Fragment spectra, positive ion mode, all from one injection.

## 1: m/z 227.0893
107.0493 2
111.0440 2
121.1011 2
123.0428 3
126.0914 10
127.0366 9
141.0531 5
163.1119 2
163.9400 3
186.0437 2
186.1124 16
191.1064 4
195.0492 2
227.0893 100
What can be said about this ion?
By mass alone: 121.1011 C9H13+. Observed at 135 s.

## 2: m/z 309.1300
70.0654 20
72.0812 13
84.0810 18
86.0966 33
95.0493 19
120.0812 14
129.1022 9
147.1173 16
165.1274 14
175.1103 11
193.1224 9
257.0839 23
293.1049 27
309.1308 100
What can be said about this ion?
By mass alone: 147.1173 C11H15+, 86.0966 C5H12N+, 84.0810 C5H10N+, 72.0812 C4H10N+, 70.0654 C4H8N+. Often a marker: 86.0966 (leucine or isoleucine immonium), 84.0810 (lysine or pipecolate immonium), 70.0654 (proline immonium); isomers are possible. Observed at 132 s.

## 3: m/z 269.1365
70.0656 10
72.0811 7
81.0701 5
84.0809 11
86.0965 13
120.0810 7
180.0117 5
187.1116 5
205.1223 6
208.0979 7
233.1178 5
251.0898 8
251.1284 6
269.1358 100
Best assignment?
By mass alone: 120.0810 C8H10N+, 86.0965 C5H12N+, 84.0809 C5H10N+, 81.0701 C6H9+, 72.0811 C4H10N+, 70.0656 C4H8N+. Often a marker: 120.0810 (phenylalanine immonium), 86.0965 (leucine or isoleucine immonium), 84.0809 (lysine or pipecolate immonium); isomers are possible. Observed at 127 s.

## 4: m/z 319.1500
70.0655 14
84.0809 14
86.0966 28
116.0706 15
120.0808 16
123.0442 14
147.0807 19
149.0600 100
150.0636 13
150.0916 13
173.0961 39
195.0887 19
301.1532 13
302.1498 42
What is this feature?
Precursor loses C8H13NO5 to 116.0706. By mass alone: 120.0808 C8H10N+, 116.0706 C5H10NO2+, 86.0966 C5H12N+, 84.0809 C5H10N+, 70.0655 C4H8N+. Often a marker: 120.0808 (phenylalanine immonium), 86.0966 (leucine or isoleucine immonium); isomers are possible. Observed at 130 s.

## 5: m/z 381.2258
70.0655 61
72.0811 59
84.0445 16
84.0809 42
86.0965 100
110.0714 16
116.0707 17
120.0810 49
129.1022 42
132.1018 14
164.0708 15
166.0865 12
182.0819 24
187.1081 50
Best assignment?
By mass alone: 120.0810 C8H10N+, 116.0707 C5H10NO2+, 86.0965 C5H12N+, 84.0809 C5H10N+, 84.0445 C4H6NO+, 72.0811 C4H10N+, 70.0655 C4H8N+. Often a marker: 120.0810 (phenylalanine immonium), 86.0965 (leucine or isoleucine immonium), 84.0809 (lysine or pipecolate immonium); isomers are possible. Observed at 129 s.

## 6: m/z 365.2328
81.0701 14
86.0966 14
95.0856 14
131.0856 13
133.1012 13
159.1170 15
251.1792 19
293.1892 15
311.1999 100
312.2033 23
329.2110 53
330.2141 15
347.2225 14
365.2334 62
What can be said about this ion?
Precursor loses H2O to 347.2225, 2 H2O to 329.2110, 3 H2O to 311.1999. By mass alone: 159.1170 C12H15+, 133.1012 C10H13+, 131.0856 C10H11+, 95.0856 C7H11+, 86.0966 C5H12N+, 81.0701 C6H9+. Observed at 126 s.

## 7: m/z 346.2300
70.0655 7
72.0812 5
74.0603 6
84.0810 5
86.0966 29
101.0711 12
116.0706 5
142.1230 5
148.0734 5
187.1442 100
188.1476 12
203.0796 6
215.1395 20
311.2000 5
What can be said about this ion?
By mass alone: 101.0711 C4H9N2O+, 86.0966 C5H12N+, 84.0810 C5H10N+, 74.0603 C3H8NO+, 70.0655 C4H8N+. Often a marker: 86.0966 (leucine or isoleucine immonium); isomers are possible. Observed at 130 s.

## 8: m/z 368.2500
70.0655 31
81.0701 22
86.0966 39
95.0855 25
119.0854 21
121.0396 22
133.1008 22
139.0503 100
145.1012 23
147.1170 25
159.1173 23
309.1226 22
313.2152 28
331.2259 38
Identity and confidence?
By mass alone: 159.1173 C12H15+, 147.1170 C11H15+, 145.1012 C11H13+, 133.1008 C10H13+, 119.0854 C9H11+, 95.0855 C7H11+, 86.0966 C5H12N+, 81.0701 C6H9+, 70.0655 C4H8N+. Often a marker: 86.0966 (leucine or isoleucine immonium), 70.0655 (proline immonium); isomers are possible. Observed at 134 s.

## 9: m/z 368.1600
70.0655 58 C4H8N+
72.0811 48 C4H10N+
84.0809 51 C5H10N+
86.0965 68 C5H12N+
120.0808 100 C8H10N+
129.1023 38 C6H13N2O+
136.0758 56 C8H10NO+
145.1013 25 C11H13+
159.0916 49 C10H11N2+
191.1186 39 C11H15N2O+
269.1903 55
295.2058 30
313.2139 44
331.2256 25
Best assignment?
Tentative composition C20H22N3O4+. Observed at 129 s.

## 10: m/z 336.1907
70.0655 8 C4H8N+
72.0811 70 C4H10N+
73.0845 3
84.0809 4 C5H10N+
86.0965 11 C5H12N+
120.0808 19 C8H10N+
129.1024 4
143.1180 100 C7H15N2O+
144.1218 7
166.0864 26 C9H12NO2+
167.0906 3
171.1129 37 C8H15N2O2+
172.1166 3
247.0866 4
What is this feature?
[M+H]+ of C17H25N3O4; a weak lead is Ala-Val-Phe, CC(N)C(=O)NC(C(=O)NC(Cc1ccccc1)C(=O)O)C(C)C or something close to it. Class: Polypeptides. Observed at 127 s.
Ranked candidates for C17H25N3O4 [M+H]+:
- Ala-Val-Phe, CC(N)C(=O)NC(C(=O)NC(Cc1ccccc1)C(=O)O)C(C)C (0.25)
- Val-Ala-Phe, CC(NC(=O)C(N)C(C)C)C(=O)NC(Cc1ccccc1)C(=O)O (0.07)
- something else (0.68)

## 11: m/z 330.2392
55.0548 3
70.0655 2
72.0811 100 C4H10N+
73.0844 4
84.0809 2
86.0965 7 C5H12N+
116.0706 2
132.1019 3
171.1493 71 C9H19N2O+
172.1528 7
185.1651 2
199.1441 32 C10H19N2O2+
200.1478 4
231.1705 7 C11H23N2O3+
Which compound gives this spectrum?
C16H32N3O4+; most likely C16H31N3O4 as [M+H]+. No structure assigned. Observed at 127 s.
Ranked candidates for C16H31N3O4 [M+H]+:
- Val-Val-Leu, CC(C)CC(NC(=O)C(NC(=O)C(N)C(C)C)C(C)C)C(=O)O (0.29)
- Val-Val-Ile, CCC(C)C(NC(=O)C(NC(=O)C(N)C(C)C)C(C)C)C(=O)O (0.18)
- something else (0.53)

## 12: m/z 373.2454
70.0655 7 C4H8N+
83.0604 10 C4H7N2+
84.0445 11 C4H6NO+
86.0965 100 C5H12N+
129.0658 19 C5H9N2O2+
132.1019 54 C6H14NO2+
157.0760 11 C10H9N2+
196.1444 47 C10H18N3O+
197.1287 37 C10H17N2O2+
203.0814 38 C11H11N2O2+
214.1550 23 C10H20N3O2+
224.1396 15 C11H18N3O2+
242.1498 8 C11H20N3O3+
355.2340 19 C17H31N4O4+
Best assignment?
[M+H]+ of C17H32N4O5; a weak lead is Gln-Leu-Ile, CCC(C)C(NC(=O)C(CC(C)C)NC(=O)C(N)CCC(N)=O)C(=O)O or something close to it. Observed at 127 s.
Ranked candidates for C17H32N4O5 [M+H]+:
- Gln-Ile-Leu, CCC(C)C(NC(=O)C(N)CCC(N)=O)C(=O)NC(CC(C)C)C(=O)O (0.08)
- Gln-Leu-Ile, CCC(C)C(NC(=O)C(CC(C)C)NC(=O)C(N)CCC(N)=O)C(=O)O (0.05)
- Gln-Leu-Leu, CC(C)CC(NC(=O)C(CC(C)C)NC(=O)C(N)CCC(N)=O)C(=O)O (0.05)
- something else (0.82)

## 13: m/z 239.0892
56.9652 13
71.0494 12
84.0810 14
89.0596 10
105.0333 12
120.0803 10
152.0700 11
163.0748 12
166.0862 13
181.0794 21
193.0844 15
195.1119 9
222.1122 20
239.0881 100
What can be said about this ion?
Precursor loses CH2O2 to 193.0844. By mass alone: 120.0803 C8H10N+, 89.0596 C4H9O2+, 84.0810 C5H10N+. Often a marker: 120.0803 (phenylalanine immonium), 89.0596 (polyethylene glycol unit), 84.0810 (lysine or pipecolate immonium); isomers are possible. Observed at 126 s.

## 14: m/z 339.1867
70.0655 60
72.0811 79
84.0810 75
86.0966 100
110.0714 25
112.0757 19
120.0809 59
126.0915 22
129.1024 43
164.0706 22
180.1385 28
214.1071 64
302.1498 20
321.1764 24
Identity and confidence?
Precursor loses H2O to 321.1764. By mass alone: 120.0809 C8H10N+, 86.0966 C5H12N+, 84.0810 C5H10N+, 72.0811 C4H10N+, 70.0655 C4H8N+. Often a marker: 120.0809 (phenylalanine immonium), 86.0966 (leucine or isoleucine immonium), 84.0810 (lysine or pipecolate immonium); isomers are possible. Ranked ion formulas (unconfirmed): C12H27N4O7+, score 0.24. Observed at 128 s.

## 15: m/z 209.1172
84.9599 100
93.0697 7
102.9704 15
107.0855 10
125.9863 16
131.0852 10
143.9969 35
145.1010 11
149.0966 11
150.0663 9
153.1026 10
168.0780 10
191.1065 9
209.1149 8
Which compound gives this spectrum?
Tentative composition C12H17O3+. Much of the strong signal is not assigned to this ion. Observed at 129 s.

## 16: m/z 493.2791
70.0655 99 C4H8N+
72.0811 43 C4H10N+
84.0445 24 C4H6NO+
84.0809 43 C5H10N+
86.0966 96 C5H12N+
120.0810 35 C8H10N+
129.1024 33 C6H13N2O+
155.1179 40 C8H15N2O+
229.2021 23 C11H25N4O+
251.0698 23 C16H11O3+
265.0858 64 C17H13O3+
279.1341 35 C14H19N2O4+
469.2112 22
493.2816 100 C28H37N4O4+ (precursor)
Identity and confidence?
Tentative composition C28H37N4O4+. Observed at 133 s.
Ranked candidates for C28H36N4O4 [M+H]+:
- O=C1C2c3cc(ccc3OC2c2ccc(O)cc2)C2CC(O)=NCCCN1CCCCNCCCN2 (0.21)
- something else (0.79)

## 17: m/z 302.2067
69.0702 3
70.0655 4 C4H8N+
72.0811 2
75.0556 13 C2H7N2O+
84.0810 2
86.0966 75 C5H12N+
87.0998 4
129.1022 2
132.1020 12 C6H14NO2+
143.1180 100 C7H15N2O+
144.1033 2
144.1216 7
171.1129 25 C8H15N2O2+
189.1237 4 C8H17N2O3+
What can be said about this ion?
[M+H]+ of C14H27N3O4; a weak lead is Gly-Leu-Ile, CCC(C)C(NC(=O)C(CC(C)C)NC(=O)CN)C(=O)O or something close to it. Observed at 135 s.
Ranked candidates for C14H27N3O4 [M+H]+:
- Gly-Ile-Ile, CCC(C)C(NC(=O)C(NC(=O)CN)C(C)CC)C(=O)O (0.17)
- Gly-Leu-Ile, CCC(C)C(NC(=O)C(CC(C)C)NC(=O)CN)C(=O)O (0.05)
- Gly-Ile-Leu, CCC(C)C(NC(=O)CN)C(=O)NC(CC(C)C)C(=O)O (0.04)
- something else (0.74)

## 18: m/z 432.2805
70.0655 2
72.0811 2
86.0966 8
87.0442 5 C4H7O2+
89.0598 100 C4H9O2+ (piece *CCOCCO)
90.0631 4
131.0703 2
133.0859 67 C6H13O3+ (piece *CCOCCOCCO)
134.0892 4
177.1122 18 C8H17O4+ (piece *CCOCCOCCOCCO)
221.1387 3
371.2280 2
415.2539 14 C18H39O10+
416.2570 3
Identity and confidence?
[M+NH4]+ of C18H38O10, probably Nonaethylene glycol, OCCOCCOCCOCCOCCOCCOCCOCCOCCO. Class: Organooxygen compounds. Observed at 130 s.
Ranked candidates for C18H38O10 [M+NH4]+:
- Nonaethylene glycol, OCCOCCOCCOCCOCCOCCOCCOCCOCCO (0.87)
- something else (0.13)

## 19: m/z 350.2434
72.0811 66 C4H10N+
86.0966 14 C5H12N+
98.0965 25 C6H12N+
116.1070 100 C6H14NO+
133.1336 81 C6H17N2O+
147.1170 14 C11H15+
149.0599 24 C9H9O2+
190.1227 39 C12H16NO+
295.2051 12 C19H25N3+•
297.1115 29
313.2151 11 C19H27N3O+•
331.2267 28 C19H29N3O2+•
332.2314 12
350.2437 76 C19H32N3O3+ (precursor)
Identity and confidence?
Tentative composition C19H32N3O3+. Observed at 134 s.

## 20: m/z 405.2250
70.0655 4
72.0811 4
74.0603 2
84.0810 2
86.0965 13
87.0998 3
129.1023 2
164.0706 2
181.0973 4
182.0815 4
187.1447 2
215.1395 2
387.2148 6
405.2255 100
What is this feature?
Precursor loses H2O to 387.2148. By mass alone: 86.0965 C5H12N+, 84.0810 C5H10N+, 74.0603 C3H8NO+, 72.0811 C4H10N+, 70.0655 C4H8N+. Often a marker: 86.0965 (leucine or isoleucine immonium), 84.0810 (lysine or pipecolate immonium), 70.0655 (proline immonium); isomers are possible. Ranked ion formulas (unconfirmed): C18H33N2O8+, score 0.27. Observed at 128 s.

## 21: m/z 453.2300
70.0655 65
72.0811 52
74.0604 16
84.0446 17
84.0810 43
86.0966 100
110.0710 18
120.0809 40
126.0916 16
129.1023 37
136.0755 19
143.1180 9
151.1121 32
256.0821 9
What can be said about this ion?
By mass alone: 120.0809 C8H10N+, 86.0966 C5H12N+, 84.0810 C5H10N+, 84.0446 C4H6NO+, 74.0604 C3H8NO+, 72.0811 C4H10N+, 70.0655 C4H8N+. Often a marker: 120.0809 (phenylalanine immonium), 86.0966 (leucine or isoleucine immonium), 84.0810 (lysine or pipecolate immonium); isomers are possible. Observed at 134 s.

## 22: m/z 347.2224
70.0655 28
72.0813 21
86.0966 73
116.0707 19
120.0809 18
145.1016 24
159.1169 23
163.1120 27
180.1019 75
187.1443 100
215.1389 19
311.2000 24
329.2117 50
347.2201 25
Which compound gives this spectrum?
Precursor loses H2O to 329.2117, 2 H2O to 311.2000. By mass alone: 159.1169 C12H15+, 145.1016 C11H13+, 120.0809 C8H10N+, 116.0707 C5H10NO2+, 86.0966 C5H12N+, 72.0813 C4H10N+, 70.0655 C4H8N+. Often a marker: 120.0809 (phenylalanine immonium), 86.0966 (leucine or isoleucine immonium), 70.0655 (proline immonium); isomers are possible. Observed at 126 s.

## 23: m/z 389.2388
83.0857 11 C6H11+
86.0965 84 C5H12N+
126.0914 37 C7H12NO+
136.0757 11 C8H10NO+
164.0707 100 C9H10NO2+
165.0745 10
166.0863 9 C9H12NO2+
173.1286 59 C8H17N2O2+
182.0813 81 C9H12NO3+
183.0846 9
189.1234 35 C8H17N2O3+
201.1234 29 C9H17N2O3+
291.1697 23 C16H23N2O3+
309.1794 8 C16H25N2O4+
Identity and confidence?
C17H33N4O6+; most likely C17H32N4O6 as [M+H]+. No structure assigned. Class: Polypeptides. This scan alone may not settle the call. Observed at 128 s.
Ranked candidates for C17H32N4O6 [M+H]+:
- CC(C)CC(NC(=O)C(N)CO)C(=O)NC(CC(C)C)C(=O)NCC(=O)O (in silico) (0.11)
- something else (0.89)

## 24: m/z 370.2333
70.0655 16 C4H8N+
72.0811 10 C4H10N+
84.0808 9 C5H10N+
86.0966 19 C5H12N+
91.0576 7
110.0713 44 C5H8N3+
112.0869 5 C5H10N3+
120.0809 5 C8H10N+
129.1020 8 C6H13N2O+
136.0753 6 C8H10NO+
156.0770 18 C6H10N3O2+
166.0866 6 C9H12NO2+
324.2287 18 C17H30N3O3+
370.2339 100 C18H32N3O5+ (precursor)
Best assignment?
Tentative composition C18H32N3O5+. This scan alone may not settle the call. Observed at 127 s.

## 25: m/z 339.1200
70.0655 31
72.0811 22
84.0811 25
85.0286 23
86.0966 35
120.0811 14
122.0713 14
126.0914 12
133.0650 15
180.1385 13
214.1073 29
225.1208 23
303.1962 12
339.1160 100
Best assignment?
By mass alone: 120.0811 C8H10N+, 86.0966 C5H12N+, 85.0286 C4H5O2+, 84.0811 C5H10N+, 72.0811 C4H10N+, 70.0655 C4H8N+. Often a marker: 120.0811 (phenylalanine immonium), 86.0966 (leucine or isoleucine immonium), 84.0811 (lysine or pipecolate immonium); isomers are possible. Observed at 136 s.

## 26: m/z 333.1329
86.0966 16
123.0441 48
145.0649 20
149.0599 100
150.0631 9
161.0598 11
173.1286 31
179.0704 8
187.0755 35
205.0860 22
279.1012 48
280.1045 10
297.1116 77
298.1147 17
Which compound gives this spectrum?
Precursor loses 2 H2O to 297.1116, 3 H2O to 279.1012, C6H10O4 to 187.0755. By mass alone: 86.0966 C5H12N+. Often a marker: 86.0966 (leucine or isoleucine immonium); isomers are possible. Observed at 134 s.

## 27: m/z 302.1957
55.0549 7 C4H7+
70.0655 10 C4H8N+
72.0812 6 C4H10N+
84.0810 10 C5H10N+
86.0966 28 C5H12N+
100.0758 8 C5H10NO+
101.0598 13 C5H9O2+
112.0758 41 C6H10NO+
140.0706 36 C7H10NO2+
144.1021 9 C7H14NO2+
184.1335 13 C10H18NO2+
266.1751 28 C15H24NO3+
267.1787 7
302.1959 100 C15H28NO5+ (precursor)
What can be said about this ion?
C15H28NO5+; most likely C15H27NO5 as [M+H]+. No structure assigned. This scan alone may not settle the call. Observed at 131 s.

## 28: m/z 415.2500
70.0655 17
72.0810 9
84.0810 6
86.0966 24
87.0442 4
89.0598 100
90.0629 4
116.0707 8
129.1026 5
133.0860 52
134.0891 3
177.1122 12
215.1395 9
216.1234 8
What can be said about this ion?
By mass alone: 116.0707 C5H10NO2+, 89.0598 C4H9O2+, 86.0966 C5H12N+, 84.0810 C5H10N+, 72.0810 C4H10N+, 70.0655 C4H8N+. Often a marker: 89.0598 (polyethylene glycol unit), 86.0966 (leucine or isoleucine immonium), 70.0655 (proline immonium); isomers are possible. Observed at 130 s.

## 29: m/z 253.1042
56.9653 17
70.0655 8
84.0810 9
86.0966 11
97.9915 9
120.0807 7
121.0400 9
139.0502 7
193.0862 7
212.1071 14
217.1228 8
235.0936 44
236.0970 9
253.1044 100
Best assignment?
Precursor loses H2O to 235.0936. By mass alone: 120.0807 C8H10N+. Often a marker: 120.0807 (phenylalanine immonium); isomers are possible. Observed at 129 s.

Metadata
Species: Rattus norvegicus
Instrument: Q Exactive
Sample: material: feces
Project: ONR RatStudy
